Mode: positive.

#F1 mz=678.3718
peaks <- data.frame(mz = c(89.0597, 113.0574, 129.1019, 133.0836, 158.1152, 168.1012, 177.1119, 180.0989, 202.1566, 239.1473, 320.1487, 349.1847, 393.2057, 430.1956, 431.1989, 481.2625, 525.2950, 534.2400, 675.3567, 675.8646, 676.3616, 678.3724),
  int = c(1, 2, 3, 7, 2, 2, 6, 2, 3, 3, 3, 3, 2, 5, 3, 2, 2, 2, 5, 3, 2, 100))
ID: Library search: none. Formula: undetermined. Fragments with one fitting formula: 129.1019 C6H13N2O+, 89.0597 C4H9O2+. Possible markers: 89.0597 (polyethylene glycol unit). It comes off at 236 s.

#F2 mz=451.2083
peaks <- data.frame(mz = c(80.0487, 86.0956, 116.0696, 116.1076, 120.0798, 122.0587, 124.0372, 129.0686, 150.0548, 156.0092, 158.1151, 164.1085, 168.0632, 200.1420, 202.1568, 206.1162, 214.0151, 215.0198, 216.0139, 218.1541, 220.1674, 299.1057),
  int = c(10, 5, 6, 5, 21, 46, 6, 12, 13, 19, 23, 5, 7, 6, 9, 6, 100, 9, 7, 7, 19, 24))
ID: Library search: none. Formula: undetermined. Fragments with one fitting formula: 129.0686 C10H9+, 120.0798 C8H10N+, 116.0696 C5H10NO2+, 86.0956 C5H12N+, 80.0487 C5H6N+. Possible markers: 120.0798 (phenylalanine immonium). It comes off at 237 s.

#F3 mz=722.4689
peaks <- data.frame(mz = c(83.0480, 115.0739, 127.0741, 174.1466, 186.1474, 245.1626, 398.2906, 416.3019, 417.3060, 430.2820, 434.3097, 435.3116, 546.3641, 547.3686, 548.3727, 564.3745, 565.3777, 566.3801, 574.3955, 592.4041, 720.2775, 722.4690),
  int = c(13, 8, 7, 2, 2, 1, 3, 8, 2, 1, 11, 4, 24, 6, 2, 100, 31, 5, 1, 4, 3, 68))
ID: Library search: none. Formula: undetermined. It comes off at 248 s.

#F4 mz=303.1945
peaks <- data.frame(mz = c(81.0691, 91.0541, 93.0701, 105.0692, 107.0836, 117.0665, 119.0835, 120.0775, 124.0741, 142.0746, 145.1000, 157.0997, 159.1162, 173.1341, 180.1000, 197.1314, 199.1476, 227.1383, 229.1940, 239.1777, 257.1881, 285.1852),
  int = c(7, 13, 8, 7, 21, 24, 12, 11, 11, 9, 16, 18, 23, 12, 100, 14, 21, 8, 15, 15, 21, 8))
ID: Ion formula C19H27O3+; adduct and structure open. This scan alone may not settle the call. Confidence 0.97. It comes off at 251 s.
Annotated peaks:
  81.0691 = C6H9+
  91.0541 = C7H7+
  93.0701 = C7H9+
  105.0692 = C8H9+ (loss of C11H18O3)
  107.0836 = C8H11+ (loss of C11H16O3)
  119.0835 = C9H11+ (loss of C10H16O3)
  145.1000 = C11H13+ (loss of C8H14O3)
  157.0997 = C12H13+ (loss of C7H14O3)
  159.1162 = C12H15+ (loss of C7H12O3)
  197.1314 = C15H17+ (loss of C4H10O3)
  199.1476 = C15H19+ (loss of C4H8O3)
  229.1940 = C17H25+ (loss of C2H2O3)
  239.1777 = C18H23+ (loss of CH2O2 + H2O)
  257.1881 = C18H25O+ (loss of CH2O2)

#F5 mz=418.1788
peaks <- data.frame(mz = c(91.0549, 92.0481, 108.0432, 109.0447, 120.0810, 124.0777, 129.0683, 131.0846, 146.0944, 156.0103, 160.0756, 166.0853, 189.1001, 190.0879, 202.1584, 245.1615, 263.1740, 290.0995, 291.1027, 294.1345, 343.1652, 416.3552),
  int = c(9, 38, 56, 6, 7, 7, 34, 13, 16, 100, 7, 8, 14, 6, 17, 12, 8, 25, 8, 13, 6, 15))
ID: Tentatively CC(C)CN(CC1OC(=O)NC1Cc1ccccc1)S(=O)(=O)c1ccc(N)cc1 (C21H27N3O4S, [M+H]+). Class: Benzene and substituted derivatives. Confidence 0.55. It comes off at 261 s.
Annotated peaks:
  92.0481 = C6H6N+
  108.0432 = C6H6NO+
  120.0810 = C8H10N+
  129.0683 = C10H9+
  131.0846 = C10H11+
  146.0944 = C10H12N+
  156.0103 = C6H6NO2S+
  160.0756 = C10H10NO+
  166.0853 = C9H12NO2+
  189.1001 = C11H13N2O+
  190.0879 = C8H16NO2S+
  202.1584 = C14H20N+
  245.1615 = C15H21N2O+ (loss of C6H7NO3S)
  263.1740 = C15H23N2O2+ (loss of C6H5NO2S)
  290.0995 = C19H16NS+ (loss of C2H12N2O4)
Chance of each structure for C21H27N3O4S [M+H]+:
  CC(C)CN(CC1OC(=O)NC1Cc1ccccc1)S(=O)(=O)c1ccc(N)cc1: 55%
  CC(C)CN(CC(O)C(Cc1ccccc1)N=C=O)S(=O)(=O)c1ccc(N)cc1: 7%
  none of these: 38%

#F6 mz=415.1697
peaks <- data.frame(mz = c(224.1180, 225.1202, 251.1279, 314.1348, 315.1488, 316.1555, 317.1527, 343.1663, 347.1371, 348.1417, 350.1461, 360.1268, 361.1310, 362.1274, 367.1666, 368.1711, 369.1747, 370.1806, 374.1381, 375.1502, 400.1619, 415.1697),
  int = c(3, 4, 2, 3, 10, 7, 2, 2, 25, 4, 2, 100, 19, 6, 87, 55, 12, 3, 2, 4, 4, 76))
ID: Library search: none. Ranked ion formulas (unconfirmed): C22H27N2O4S+ (92% of fragment height). Losses from the precursor: CH4S to 367.1666. It comes off at 266 s.

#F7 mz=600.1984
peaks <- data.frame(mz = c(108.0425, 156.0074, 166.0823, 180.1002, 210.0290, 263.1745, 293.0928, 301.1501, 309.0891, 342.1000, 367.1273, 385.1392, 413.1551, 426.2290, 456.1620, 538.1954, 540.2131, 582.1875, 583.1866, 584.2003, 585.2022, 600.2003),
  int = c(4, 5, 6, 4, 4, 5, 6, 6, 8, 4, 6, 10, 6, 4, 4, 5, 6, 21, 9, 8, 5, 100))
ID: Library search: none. Ranked ion formulas (unconfirmed): C30H35NO10P+ (96% of fragment height); C35H31NNaO7+ (96% of fragment height). If right, neutral C30H34NO10P, [M+H]+. Assuming C30H35NO10P+: peaks explained: 582.1875 C30H33NO9P+, 538.1954 C29H33NO7P+, 210.0290 C9H9NO3P+, 180.1002 C10H14NO2+, 108.0425 C6H6NO+. Losses from the precursor: H2O to 582.1875. It comes off at 269 s.

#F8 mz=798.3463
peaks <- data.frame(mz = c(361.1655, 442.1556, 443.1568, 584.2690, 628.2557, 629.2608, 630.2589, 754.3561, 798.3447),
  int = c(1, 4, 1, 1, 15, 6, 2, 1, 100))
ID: Likely Cobicistat, CC(C)c1nc(CN(C)C(=O)NC(CCN2CCOCC2)C(=O)NC(CCC(Cc2ccccc2)NC(=O)OCc2cncs2)Cc2ccccc2)cs1 (C40H53N7O5S2, [M+Na]+). Class: Carboxylic acids and derivatives. Confidence 0.89. It comes off at 312 s.
Chance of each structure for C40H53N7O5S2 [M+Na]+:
  Cobicistat, CC(C)c1nc(CN(C)C(=O)NC(CCN2CCOCC2)C(=O)NC(CCC(Cc2ccccc2)NC(=O)OCc2cncs2)Cc2ccccc2)cs1: 89%
  none of these: 11%

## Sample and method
Organism: Homo sapiens
Instrument: maXis
Preparation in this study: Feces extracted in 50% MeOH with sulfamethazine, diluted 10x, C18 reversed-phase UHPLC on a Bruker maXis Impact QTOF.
Material: feces
Method: C18 RP-UHPLC, Bruker maXis Impact
Extract: 50% methanol
Clinical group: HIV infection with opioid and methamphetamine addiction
Treatment: no buffer
Study: SEED - HNRC MIBI HIV fecal samples 04042019
Tags: CMI, SEED, HIV, fecal, Human
